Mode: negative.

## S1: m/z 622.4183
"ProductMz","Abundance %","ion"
"88.0403","4","C3H6NO2-"
"129.0670","6","C5H9N2O2-"
"193.1347","7","C11H17N2O-"
"207.1501","4","C12H19N2O-"
"210.1612","5","C11H20N3O-"
"228.1718","7","C11H22N3O2-"
"242.1873","4","C12H24N3O2-"
"267.1825","3","C13H23N4O2-"
"285.1922","4",""
"323.2088","7","C16H27N4O3-"
"337.2249","3","C17H29N4O3-"
"341.2194","60","C16H29N4O4-"
"355.2353","30","C17H31N4O4-"
"424.2565","7","C20H34N5O5-"
"480.2835","4","C23H38N5O6-"
"483.3553","11","C25H47N4O5-"
"497.3710","5","C26H49N4O5-"
"622.4186","100","precursor"
Annotation: [M-H]- of C32H57N5O7; a weak lead is emericellamide F, CCCCCCCCC(C)C1CC(=O)NCC(=O)NC(C(C)C)C(=O)NC(CC(C)C)C(=O)NC(C)C(=O)NC(C)C(=O)O1 or something close to it.

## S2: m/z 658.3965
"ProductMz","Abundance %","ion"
"129.0670","6","C5H9N2O2-"
"193.1348","7","C11H17N2O-"
"323.2088","11","C16H27N4O3-"
"337.2242","6",""
"341.2193","46","C16H29N4O4-"
"355.2351","25","C17H31N4O4-"
"424.2565","7","C20H34N5O5-"
"483.3549","12","C25H47N4O5-"
"497.3703","7","C26H49N4O5-"
"620.4026","9",""
"622.4182","51","C32H56N5O7- (loss of HCl)"
"658.3940","100","precursor"
Annotation: Ion formula probably C32H57ClN5O7-.

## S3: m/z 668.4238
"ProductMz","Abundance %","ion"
"608.4027","100","C31H54N5O7- (loss of C2H4O2)"
"609.4056","33",""
"610.4087","7",""
"622.4183","25","C32H56N5O7- (loss of CH2O2)"
"623.4216","9",""
"658.3965","14",""
"659.3998","5",""
"660.3928","5",""
"668.4239","27","precursor"
Annotation: Ion formula probably C33H58N5O9-.

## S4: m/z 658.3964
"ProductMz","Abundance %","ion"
"129.0672","6","C5H9N2O2-"
"193.1346","7","C11H17N2O-"
"228.1718","6","C11H22N3O2-"
"323.2087","9",""
"337.2249","6","C17H29N4O3-"
"341.2194","41","C16H29N4O4-"
"355.2354","32","C17H31N4O4-"
"424.2567","7","C20H34N5O5-"
"483.3554","11","C25H47N4O5-"
"497.3717","8",""
"620.4028","8",""
"622.4185","52","C32H56N5O7- (loss of HCl)"
"658.3940","100","precursor"
Annotation: Ion formula probably C32H57ClN5O7-.

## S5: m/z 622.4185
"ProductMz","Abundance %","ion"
"88.0404","5","C3H6NO2-"
"129.0670","8","C5H9N2O2-"
"193.1346","10","C11H17N2O-"
"207.1506","5","C12H19N2O-"
"210.1613","6","C11H20N3O-"
"228.1718","9","C11H22N3O2-"
"242.1875","5","C12H24N3O2-"
"267.1829","5","C13H23N4O2-"
"285.1925","6","C13H25N4O3-"
"323.2090","10","C16H27N4O3-"
"337.2252","4","C17H29N4O3-"
"341.2195","83","C16H29N4O4-"
"355.2354","31","C17H31N4O4-"
"424.2567","9","C20H34N5O5-"
"480.2818","5","C23H38N5O6-"
"483.3554","14","C25H47N4O5-"
"497.3707","5","C26H49N4O5-"
"622.4188","100","precursor"
Annotation: [M-H]- of C32H57N5O7; a weak lead is emericellamide F, CCCCCCCCC(C)C1CC(=O)NCC(=O)NC(C(C)C)C(=O)NC(CC(C)C)C(=O)NC(C)C(=O)NC(C)C(=O)O1 or something close to it.

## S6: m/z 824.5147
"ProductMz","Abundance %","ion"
"96.0092","2","C4H2NO2-"
"127.0514","5","C5H7N2O2-"
"235.1818","2","C14H23N2O-"
"252.2088","3","C14H26N3O-"
"270.2191","6","C14H28N3O2-"
"296.1983","9","C15H26N3O3-"
"297.2186","3","C16H29N2O3-"
"420.2620","3","C21H34N5O4-"
"438.2725","9","C21H36N5O5-"
"736.4987","8","C37H66N7O8- (loss of C3H4O3)"
"762.5078","3",""
"806.5046","6","C40H68N7O10- (loss of H2O)"
"824.5156","100","precursor"
Annotation: Ion formula probably C40H70N7O11-.

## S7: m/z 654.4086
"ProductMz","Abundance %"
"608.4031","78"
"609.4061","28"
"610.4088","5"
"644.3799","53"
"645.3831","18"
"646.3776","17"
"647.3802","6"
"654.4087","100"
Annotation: The ion is C32H56N5O9-. This scan alone may not settle the call.

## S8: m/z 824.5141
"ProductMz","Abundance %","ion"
"127.0513","7","C5H7N2O2-"
"235.1816","3","C14H23N2O-"
"252.2089","3","C14H26N3O-"
"270.2189","8","C14H28N3O2-"
"296.1980","10","C15H26N3O3-"
"297.2193","3","C16H29N2O3-"
"438.2724","11","C21H36N5O5-"
"736.4987","11","C37H66N7O8- (loss of C3H4O3)"
"762.5021","4",""
"806.5054","7","C40H68N7O10- (loss of H2O)"
"824.5152","100","precursor"
Annotation: Ion formula probably C40H70N7O11-.

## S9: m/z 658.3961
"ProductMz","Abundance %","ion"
"380.2805","13",""
"622.4186","89","C32H56N5O7- (loss of HCl)"
"623.4219","32",""
"624.4243","7",""
"658.3967","100","precursor"
Annotation: C32H57ClN5O7-; most likely C32H57N5O7 as [M+Cl]-. No structure assigned. This scan alone may not settle the call.
Ranked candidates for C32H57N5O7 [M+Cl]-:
emericellamide F, CCCCCCCCC(C)C1CC(=O)NCC(=O)NC(C(C)C)C(=O)NC(CC(C)C)C(=O)NC(C)C(=O)NC(C)C(=O)O1, p=0.06
emericellamide E, CCCCCCCCCC1OC(=O)C(C)NC(=O)C(C)NC(=O)C(CC(C)C)NC(=O)C(C(C)C)NC(=O)CNC(=O)C1C, p=0.05
something else, p=0.89

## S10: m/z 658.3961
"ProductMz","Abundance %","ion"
"88.0403","4","C3H6NO2-"
"129.0670","5","C5H9N2O2-"
"193.1347","7","C11H17N2O-"
"210.1610","3","C11H20N3O-"
"228.1720","7","C11H22N3O2-"
"285.1927","5","C13H25N4O3-"
"323.2090","10","C16H27N4O3-"
"327.2037","3","C15H27N4O4-"
"341.2193","48","C16H29N4O4-"
"355.2351","16","C17H31N4O4-"
"424.2572","6","C20H34N5O5-"
"480.2820","4","C23H38N5O6-"
"483.3551","15","C25H47N4O5-"
"497.3708","4","C26H49N4O5-"
"620.4029","10",""
"622.4180","54","C32H56N5O7- (loss of HCl)"
"658.3932","100","precursor"
Annotation: Ion formula probably C32H57ClN5O7-.

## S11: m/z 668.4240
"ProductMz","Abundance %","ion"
"239.1401","22","C12H19N2O3-"
"341.2194","44","C16H29N4O4-"
"483.3549","10",""
"622.4184","100","C32H56N5O7- (loss of CH2O2)"
"636.3984","23","C32H54N5O8- (loss of CH4O)"
Annotation: Ion formula probably C33H58N5O9-.

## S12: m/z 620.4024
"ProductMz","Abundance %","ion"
"88.0404","4","C3H6NO2-"
"98.0248","1","C4H4NO2-"
"115.0513","1","C4H7N2O2-"
"115.0876","1","C5H11N2O-"
"154.0985","1","C7H12N3O-"
"159.0776","2","C6H11N2O3-"
"172.1092","2","C7H14N3O2-"
"193.1346","2","C11H17N2O-"
"210.1616","1","C11H20N3O-"
"228.1718","3","C11H22N3O2-"
"265.1917","1","C15H25N2O2-"
"267.1825","1","C13H23N4O2-"
"272.1618","1","C12H22N3O4-"
"285.1920","2",""
"309.1935","2","C15H25N4O3-"
"327.2036","14","C15H27N4O4-"
"327.2394","1","C16H31N4O3-"
"341.2200","1","C16H29N4O4-"
"346.2502","4","C20H32N3O2-"
"364.2610","2","C20H34N3O3-"
"371.2300","1","C17H31N4O5-"
"380.2795","1",""
"410.2407","3","C19H32N5O5-"
"428.2511","3","C19H34N5O6-"
"452.2516","1","C21H34N5O6-"
"495.3552","2","C26H47N4O5-"
"620.4037","100","precursor"
Annotation: Ion formula probably C32H54N5O7-.

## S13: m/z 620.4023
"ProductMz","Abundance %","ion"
"88.0404","4","C3H6NO2-"
"98.0249","1","C4H4NO2-"
"115.0513","1","C4H7N2O2-"
"154.0987","1","C7H12N3O-"
"159.0775","2","C6H11N2O3-"
"172.1091","3","C7H14N3O2-"
"193.1346","2","C11H17N2O-"
"210.1609","1","C11H20N3O-"
"228.1717","3","C11H22N3O2-"
"267.1828","1","C13H23N4O2-"
"285.1925","2","C13H25N4O3-"
"309.1932","3","C15H25N4O3-"
"327.2035","14","C15H27N4O4-"
"341.2191","1","C16H29N4O4-"
"346.2500","5","C20H32N3O2-"
"364.2608","2","C20H34N3O3-"
"380.2809","2","C22H38NO4-"
"410.2408","3","C19H32N5O5-"
"428.2511","3","C19H34N5O6-"
"495.3552","2","C26H47N4O5-"
"620.4039","100","precursor"
Annotation: Ion formula probably C32H54N5O7-.

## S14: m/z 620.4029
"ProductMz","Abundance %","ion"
"88.0404","22","C3H6NO2-"
"115.0878","11","C5H11N2O-"
"129.1035","5","C6H13N2O-"
"154.0988","9","C7H12N3O-"
"159.0777","5","C6H11N2O3-"
"172.1095","6","C7H14N3O2-"
"193.1348","8","C11H17N2O-"
"210.1614","13","C11H20N3O-"
"228.1720","15","C11H22N3O2-"
"267.1828","7","C13H23N4O2-"
"327.2041","22","C15H27N4O4-"
"346.2508","4","C20H32N3O2-"
"380.2809","5","C22H38NO4-"
"410.2411","4","C19H32N5O5-"
"495.3559","4","C26H47N4O5-"
"620.4042","100","precursor"
Annotation: C32H54N5O7-; most likely C32H55N5O7 as [M-H]-. No structure assigned.

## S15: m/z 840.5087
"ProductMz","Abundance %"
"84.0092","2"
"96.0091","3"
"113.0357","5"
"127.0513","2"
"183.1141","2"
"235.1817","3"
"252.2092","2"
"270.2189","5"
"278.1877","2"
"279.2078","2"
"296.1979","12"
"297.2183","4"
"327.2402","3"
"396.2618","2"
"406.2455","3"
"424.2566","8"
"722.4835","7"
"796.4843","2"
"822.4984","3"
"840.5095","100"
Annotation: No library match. No confident formula. Mass differences fit H2O to 822.4984. Fragments with one fitting formula: 127.0513 C5H7N2O2-, 113.0357 C4H5N2O2-, 96.0091 C4H2NO2-, 84.0092 C3H2NO2-.

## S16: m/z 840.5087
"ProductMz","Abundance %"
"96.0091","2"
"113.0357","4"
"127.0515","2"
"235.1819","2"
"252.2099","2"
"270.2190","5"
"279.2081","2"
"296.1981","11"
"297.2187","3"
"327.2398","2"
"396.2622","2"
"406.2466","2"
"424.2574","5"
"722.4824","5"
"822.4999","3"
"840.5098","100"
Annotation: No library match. No confident formula. Mass differences fit H2O to 822.4999. Fragments with one fitting formula: 127.0515 C5H7N2O2-, 113.0357 C4H5N2O2-, 96.0091 C4H2NO2-.

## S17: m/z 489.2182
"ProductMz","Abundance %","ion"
"155.0374","3",""
"377.0912","6",""
"420.1486","4","C27H20N2O3-•"
"489.2184","100","precursor"
Annotation: C32H29N2O3-; most likely C32H30N2O3 as [M-H]-. No structure assigned. This scan alone may not settle the call.
Ranked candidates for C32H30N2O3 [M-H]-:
Terrequinone A, C=CC(C)(C)c1[nH]c2ccccc2c1C1=C(O)C(CC=C(C)C)=C(c2c[nH]c3ccccc23)C(=O)C1=O, p=0.25
C=CC(C)(C)c1[nH]c2ccccc2c1C1=C(CC=C(C)C)C(O)=C(c2c[nH]c3ccccc23)C(=O)C1=O, p=0.06
C=CC(C)(C)n1cc(C2=C(O)C(=O)C(c3c[nH]c4ccccc34)=C(CC=C(C)C)C2=O)c2ccccc21 (in silico), p=0.06
something else, p=0.63

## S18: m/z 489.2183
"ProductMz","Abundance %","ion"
"155.0377","3",""
"365.0931","3","C23H13N2O3-"
"377.0915","5",""
"420.1487","4","C27H20N2O3-•"
"489.2186","100","precursor"
Annotation: C32H29N2O3-; most likely C32H30N2O3 as [M-H]-. No structure assigned. This scan alone may not settle the call.
Ranked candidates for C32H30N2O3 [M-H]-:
Terrequinone A, C=CC(C)(C)c1[nH]c2ccccc2c1C1=C(O)C(CC=C(C)C)=C(c2c[nH]c3ccccc23)C(=O)C1=O, p=0.25
C=CC(C)(C)c1[nH]c2ccccc2c1C1=C(CC=C(C)C)C(O)=C(c2c[nH]c3ccccc23)C(=O)C1=O, p=0.06
C=CC(C)(C)n1cc(C2=C(O)C(=O)C(c3c[nH]c4ccccc34)=C(CC=C(C)C)C2=O)c2ccccc21 (in silico), p=0.06
something else, p=0.63

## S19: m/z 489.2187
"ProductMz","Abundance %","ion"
"116.0507","6","C8H6N-"
"146.0613","6","C9H8NO-"
"155.0379","12",""
"305.1083","6","C22H13N2-"
"349.0981","9","C23H13N2O2-"
"489.2190","100","precursor"
Annotation: C32H29N2O3-; most likely C32H30N2O3 as [M-H]-. No structure assigned. This scan alone may not settle the call.
Ranked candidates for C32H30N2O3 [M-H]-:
Terrequinone A, C=CC(C)(C)c1[nH]c2ccccc2c1C1=C(O)C(CC=C(C)C)=C(c2c[nH]c3ccccc23)C(=O)C1=O, p=0.25
C=CC(C)(C)c1[nH]c2ccccc2c1C1=C(CC=C(C)C)C(O)=C(c2c[nH]c3ccccc23)C(=O)C1=O, p=0.06
C=CC(C)(C)n1cc(C2=C(O)C(=O)C(c3c[nH]c4ccccc34)=C(CC=C(C)C)C2=O)c2ccccc21 (in silico), p=0.06
something else, p=0.63
